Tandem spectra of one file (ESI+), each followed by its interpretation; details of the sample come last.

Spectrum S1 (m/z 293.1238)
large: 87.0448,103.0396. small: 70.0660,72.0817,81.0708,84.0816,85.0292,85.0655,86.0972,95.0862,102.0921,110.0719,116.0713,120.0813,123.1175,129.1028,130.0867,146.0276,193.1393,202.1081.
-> Small ions: 129.1028 C6H13N2O+, 120.0813 C8H10N+, 116.0713 C5H10NO2+, 110.0719 C5H8N3+, 103.0396 C4H7O3+, 102.0921 C5H12NO+, 95.0862 C7H11+, 87.0448 C4H7O2+, 86.0972 C5H12N+, 85.0655 C5H9O+, 85.0292 C4H5O2+, 84.0816 C5H10N+, 81.0708 C6H9+, 72.0817 C4H10N+, 70.0660 C4H8N+. Commonly read as 84.0816 (lysine or pipecolate immonium), though other structures fit. Formula: undetermined. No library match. Elutes at 9.9 min.

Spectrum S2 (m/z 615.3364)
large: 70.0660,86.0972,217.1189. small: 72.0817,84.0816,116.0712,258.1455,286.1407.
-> Small ions: 116.0712 C5H10NO2+, 86.0972 C5H12N+, 84.0816 C5H10N+, 72.0817 C4H10N+, 70.0660 C4H8N+. Commonly read as 86.0972 (leucine or isoleucine immonium), 70.0660 (proline immonium), though other structures fit. Formula: undetermined. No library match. Elutes at 9.9 min.

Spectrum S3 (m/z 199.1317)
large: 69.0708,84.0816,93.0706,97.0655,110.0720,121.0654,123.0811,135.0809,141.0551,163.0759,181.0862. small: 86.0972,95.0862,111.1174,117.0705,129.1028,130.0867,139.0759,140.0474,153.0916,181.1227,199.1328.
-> Mass differences fit H2O to 181.1227. Small ions: 123.0811 C8H11O+, 111.1174 C8H15+, 97.0655 C6H9O+, 95.0862 C7H11+, 93.0706 C7H9+. Formula: undetermined. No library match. Elutes at 10.0 min.

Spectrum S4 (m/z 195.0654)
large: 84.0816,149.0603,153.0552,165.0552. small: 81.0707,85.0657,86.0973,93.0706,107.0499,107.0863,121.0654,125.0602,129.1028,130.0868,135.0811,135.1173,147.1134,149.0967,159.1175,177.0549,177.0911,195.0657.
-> Mass differences fit H2O to 177.0549, CH2O to 165.0552, C2H2O to 153.0552, CH2O2 to 149.0603. Small ions: 135.0811 C9H11O+, 125.0602 C7H9O2+, 121.0654 C8H9O+, 107.0863 C8H11+, 107.0499 C7H7O+, 93.0706 C7H9+, 85.0657 C5H9O+, 81.0707 C6H9+. Formula: undetermined. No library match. Elutes at 10.0 min.

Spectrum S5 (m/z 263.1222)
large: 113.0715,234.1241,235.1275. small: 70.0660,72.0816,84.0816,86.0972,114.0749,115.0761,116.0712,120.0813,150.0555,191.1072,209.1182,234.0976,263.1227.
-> Ion C13H16N3O3+, likely [M+H]+ of C13H15N3O3; structure open. The selected precursor is its M+1 isotope peak. Confidence 0.82. Elutes at 10.0 min.

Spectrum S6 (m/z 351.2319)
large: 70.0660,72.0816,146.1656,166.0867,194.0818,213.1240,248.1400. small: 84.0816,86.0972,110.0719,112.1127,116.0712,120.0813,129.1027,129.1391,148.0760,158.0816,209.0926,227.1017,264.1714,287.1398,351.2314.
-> Small ions: 146.1656 C7H20N3+, 129.1391 C7H17N2+, 120.0813 C8H10N+, 116.0712 C5H10NO2+, 112.1127 C7H14N+, 110.0719 C5H8N3+, 86.0972 C5H12N+, 84.0816 C5H10N+, 72.0816 C4H10N+, 70.0660 C4H8N+. Commonly read as 120.0813 (phenylalanine immonium), 86.0972 (leucine or isoleucine immonium), 84.0816 (lysine or pipecolate immonium), though other structures fit. Formula: undetermined. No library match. Elutes at 10.0 min.

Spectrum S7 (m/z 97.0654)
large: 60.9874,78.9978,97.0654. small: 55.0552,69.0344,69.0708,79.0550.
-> Ion formula probably C6H9O+. A better scan would help confirm this. Elutes at 10.0 min.

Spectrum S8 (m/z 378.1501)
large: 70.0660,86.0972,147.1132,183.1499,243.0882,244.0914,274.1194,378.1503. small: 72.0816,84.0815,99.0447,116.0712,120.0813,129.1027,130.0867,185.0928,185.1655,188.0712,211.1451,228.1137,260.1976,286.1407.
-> Small ions: 147.1132 C6H15N2O2+, 120.0813 C8H10N+, 116.0712 C5H10NO2+, 99.0447 C5H7O2+, 86.0972 C5H12N+, 84.0815 C5H10N+, 72.0816 C4H10N+, 70.0660 C4H8N+. Commonly read as 86.0972 (leucine or isoleucine immonium), 84.0815 (lysine or pipecolate immonium), 70.0660 (proline immonium), though other structures fit. Formula: undetermined. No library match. Elutes at 10.0 min.

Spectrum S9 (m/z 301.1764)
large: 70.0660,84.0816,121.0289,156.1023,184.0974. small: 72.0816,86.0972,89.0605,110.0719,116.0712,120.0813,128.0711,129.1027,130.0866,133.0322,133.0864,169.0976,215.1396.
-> Ion C14H25N2O5+, likely [M+H]+ of C14H24N2O5; structure open. Confidence 0.76. Elutes at 10.0 min.
Assigned peaks: 215.1396: C10H19N2O3+ (C4H6O2 lost); 184.0974: C9H14NO3+ (C5H11NO2 lost); 169.0976: C8H13N2O2+ (C6H12O3 lost); 156.1023: C8H14NO2+ (C6H11NO3 lost); 133.0864: C6H13O3+ (C8H12N2O2 lost); 130.0866: C6H12NO2+ (C8H13NO3 lost); 129.1027: C6H13N2O+ (C8H12O4 lost); 128.0711: C6H10NO2+ (C8H15NO3 lost); 121.0289: C7H5O2+ (C7H20N2O3 lost); 120.0813: C8H10N+ (C6H15NO5 lost); 116.0712: C5H10NO2+ (C9H15NO3 lost); 89.0605: C4H9O2+; 86.0972: C5H12N+; 84.0816: C5H10N+; 72.0816: C4H10N+; 70.0660: C4H8N+

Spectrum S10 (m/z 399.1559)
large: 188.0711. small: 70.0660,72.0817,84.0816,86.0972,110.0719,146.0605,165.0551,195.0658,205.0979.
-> Ion formula probably C21H23N2O6+. Confidence 0.64. Elutes at 10.1 min.
Assigned peaks: 205.0979: C11H13N2O2+ (C10H10O4 lost); 195.0658: C10H11O4+; 188.0711: C11H10NO2+; 165.0551: C9H9O3+; 146.0605: C9H8NO+; 86.0972: C5H12N+; 84.0816: C5H10N+; 72.0817: C4H10N+; 70.0660: C4H8N+

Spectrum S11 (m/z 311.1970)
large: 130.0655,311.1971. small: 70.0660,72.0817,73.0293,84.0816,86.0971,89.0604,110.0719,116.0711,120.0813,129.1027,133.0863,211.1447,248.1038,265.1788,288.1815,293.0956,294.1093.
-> Ion formula probably C16H27N2O4+. This spectrum alone may not be enough to confirm it. Confidence 0.66. Elutes at 10.1 min.
Assigned peaks: 311.1971: C16H27N2O4+ (precursor); 211.1447: C11H19N2O2+ (C5H8O2 lost); 130.0655: C9H8N+ (C7H19NO4 lost); 129.1027: C6H13N2O+ (C10H14O3 lost); 120.0813: C8H10N+ (C8H17NO4 lost); 116.0711: C5H10NO2+ (C11H17NO2 lost); 86.0971: C5H12N+; 84.0816: C5H10N+; 73.0293: C3H5O2+; 72.0817: C4H10N+; 70.0660: C4H8N+

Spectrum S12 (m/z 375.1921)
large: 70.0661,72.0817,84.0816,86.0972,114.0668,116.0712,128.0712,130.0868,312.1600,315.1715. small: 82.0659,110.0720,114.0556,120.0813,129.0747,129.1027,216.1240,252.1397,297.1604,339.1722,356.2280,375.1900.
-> Ion C20H27N2O5+, likely [M+H]+ of C20H26N2O5; structure open. Confidence 0.82. Elutes at 10.1 min.
Assigned peaks: 375.1900: C20H27N2O5+ (precursor); 339.1722: C20H23N2O3+ (2 H2O lost); 315.1715: C18H23N2O3+ (C2H4O2 lost); 312.1600: C19H22NO3+ (CH5NO2 lost); 297.1604: C18H21N2O2+ (C2H6O3 lost); 252.1397: C17H18NO+ (C3H9NO4 lost); 216.1240: C10H18NO4+ (C10H9NO lost); 130.0868: C6H12NO2+; 129.1027: C6H13N2O+; 128.0712: C6H10NO2+; 120.0813: C8H10N+; 116.0712: C5H10NO2+; 114.0556: C5H8NO2+; 86.0972: C5H12N+; 84.0816: C5H10N+; 82.0659: C5H8N+; 72.0817: C4H10N+; 70.0661: C4H8N+

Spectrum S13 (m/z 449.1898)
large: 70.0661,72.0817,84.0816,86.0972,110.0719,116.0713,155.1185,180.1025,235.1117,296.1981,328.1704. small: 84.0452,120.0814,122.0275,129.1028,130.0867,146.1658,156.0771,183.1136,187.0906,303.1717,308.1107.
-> Small ions: 156.0771 C6H10N3O2+, 146.1658 C7H20N3+, 129.1028 C6H13N2O+, 120.0814 C8H10N+, 116.0713 C5H10NO2+, 110.0719 C5H8N3+, 86.0972 C5H12N+, 84.0816 C5H10N+, 84.0452 C4H6NO+, 72.0817 C4H10N+, 70.0661 C4H8N+. Commonly read as 120.0814 (phenylalanine immonium), 110.0719 (histidine immonium), 86.0972 (leucine or isoleucine immonium), though other structures fit. Formula: undetermined. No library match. Elutes at 10.1 min.

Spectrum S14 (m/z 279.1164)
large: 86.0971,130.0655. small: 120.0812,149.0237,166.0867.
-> Candidate ion formulas, none certain: C14H19N2O2S+ (score 0.73, explains 77%). If right, neutral C14H18N2O2S, [M+H]+. Under C14H19N2O2S+: fragments: 166.0867 C9H12NO2+, 130.0655 C9H8N+, 120.0812 C8H10N+, 86.0971 C5H12N+. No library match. Elutes at 10.2 min.

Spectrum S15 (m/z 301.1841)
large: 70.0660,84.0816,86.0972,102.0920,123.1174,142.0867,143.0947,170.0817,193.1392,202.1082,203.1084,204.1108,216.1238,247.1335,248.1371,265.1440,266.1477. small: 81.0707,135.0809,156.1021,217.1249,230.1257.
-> Mass differences fit H2O + NH3 to 266.1477. Small ions: 123.1174 C9H15+, 102.0920 C5H12NO+, 86.0972 C5H12N+, 84.0816 C5H10N+, 81.0707 C6H9+, 70.0660 C4H8N+. Commonly read as 86.0972 (leucine or isoleucine immonium), 84.0816 (lysine or pipecolate immonium), 70.0660 (proline immonium), though other structures fit. Formula: undetermined. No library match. Elutes at 10.3 min.

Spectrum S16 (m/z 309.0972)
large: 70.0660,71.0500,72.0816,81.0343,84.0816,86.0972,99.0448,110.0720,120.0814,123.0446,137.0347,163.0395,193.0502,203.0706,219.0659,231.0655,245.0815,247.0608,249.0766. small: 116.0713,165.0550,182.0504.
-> Mass differences fit C2H4O2 to 249.0766, CH2O2 + H2O to 245.0815, C6H10O4 to 163.0395. Small ions: 123.0446 C7H7O2+, 120.0814 C8H10N+, 116.0713 C5H10NO2+, 99.0448 C5H7O2+, 86.0972 C5H12N+, 84.0816 C5H10N+, 81.0343 C5H5O+, 72.0816 C4H10N+, 71.0500 C4H7O+, 70.0660 C4H8N+. Commonly read as 120.0814 (phenylalanine immonium), 86.0972 (leucine or isoleucine immonium), 84.0816 (lysine or pipecolate immonium), though other structures fit. Formula: undetermined. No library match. Elutes at 10.3 min.

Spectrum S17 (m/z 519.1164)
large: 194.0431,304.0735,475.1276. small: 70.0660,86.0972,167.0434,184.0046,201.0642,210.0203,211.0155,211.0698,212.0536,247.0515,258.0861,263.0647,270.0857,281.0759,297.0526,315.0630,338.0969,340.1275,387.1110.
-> Ion C20H24N4NaO9S+, likely [M+Na]+ of C20H24N4O9S; structure open. Another ion of the same compound would help confirm this. Confidence 0.75. Elutes at 10.5 min.
Assigned peaks: 475.1276: C19H24N4NaO7S+ (CO2 lost); 340.1275: C16H19N3NaO4+ (C4H5NO5S lost); 270.0857: C12H13N3NaO3+; 258.0861: C11H13N3NaO3+; 211.0698: C7H12N2NaO4+; 201.0642: C9H10N2NaO2+; 194.0431: C7H9NNaO4+; 167.0434: C5H8N2NaO3+; 86.0972: C5H12N+; 70.0660: C4H8N+

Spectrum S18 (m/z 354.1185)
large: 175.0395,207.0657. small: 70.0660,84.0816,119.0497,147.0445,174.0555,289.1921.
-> Ion C16H20NO8+, likely [M+H]+ of C16H19NO8; structure open. Confidence 0.90. Elutes at 10.5 min.
Assigned peaks: 207.0657: C11H11O4+ (C5H9NO4 lost); 175.0395: C10H7O3+ (C6H13NO5 lost); 174.0555: C10H8NO2+ (C6H12O6 lost); 147.0445: C9H7O2+; 119.0497: C8H7O+; 84.0816: C5H10N+; 70.0660: C4H8N+
Possible structures for C16H19NO8 [M+H]+ (probability): 0.18 COc1cc(C=CC(=O)NC(CCC(=O)O)C(=O)O)cc(OC)c1O (in silico); 0.82 something else

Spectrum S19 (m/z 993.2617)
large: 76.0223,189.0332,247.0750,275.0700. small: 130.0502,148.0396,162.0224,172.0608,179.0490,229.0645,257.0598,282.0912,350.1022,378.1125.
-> Ion C40H49N8O18S2+, likely [2M+H]+ of C20H24N4O9S; structure open. Another ion of the same compound would help confirm this. Confidence 0.71. Elutes at 10.5 min.
Assigned peaks: 282.0912: C12H16N3O3S+; 189.0332: C6H9N2O3S+; 179.0490: C5H11N2O3S+; 172.0608: C7H10NO4+; 162.0224: C5H8NO3S+; 148.0396: C8H6NO2+; 130.0502: C5H8NO3+; 76.0223: C2H6NS+

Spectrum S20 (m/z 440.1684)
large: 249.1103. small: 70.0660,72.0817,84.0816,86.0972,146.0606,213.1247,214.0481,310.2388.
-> Small ions: 84.0816 C5H10N+, 70.0660 C4H8N+. Candidate ion formulas, none certain: C20H30N3O4S2+ (score 0.13, explains 92%); C19H26N3O9+ (score 0.09, explains 89%). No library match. Elutes at 10.6 min.

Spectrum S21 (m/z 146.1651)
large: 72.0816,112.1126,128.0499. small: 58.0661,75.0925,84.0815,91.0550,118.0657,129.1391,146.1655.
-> Likely spermidine, NCCCCNCCCN or a close isomer (C7H19N3, [M+H]+). Elutes at 10.6 min.

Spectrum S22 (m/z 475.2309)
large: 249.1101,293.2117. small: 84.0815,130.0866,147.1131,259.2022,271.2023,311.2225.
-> Tentatively 12-hydroxyjasmonic acid, O=C(O)CC1CCC(=O)C1CC=CCCO or a related isomer (C12H18O4, [2M+Na]+). Another ion of the same compound would help confirm this. Confidence 0.66. Elutes at 10.6 min.
Assigned peaks: 311.2225: C18H31O4+ (C6H5NaO4 lost); 249.1101: C12H18NaO4+

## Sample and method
Sample origin: Mus musculus
Instrument: Q-Exactive
Study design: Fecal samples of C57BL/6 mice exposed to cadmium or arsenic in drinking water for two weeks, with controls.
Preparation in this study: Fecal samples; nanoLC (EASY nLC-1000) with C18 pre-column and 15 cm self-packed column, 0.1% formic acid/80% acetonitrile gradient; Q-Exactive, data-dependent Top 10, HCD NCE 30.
Method: nanoLC Q-Exactive positive DDA
Material: feces
Strain: C57BL/6
Time: 2 weeks exposure
Medium: drinking water
Study: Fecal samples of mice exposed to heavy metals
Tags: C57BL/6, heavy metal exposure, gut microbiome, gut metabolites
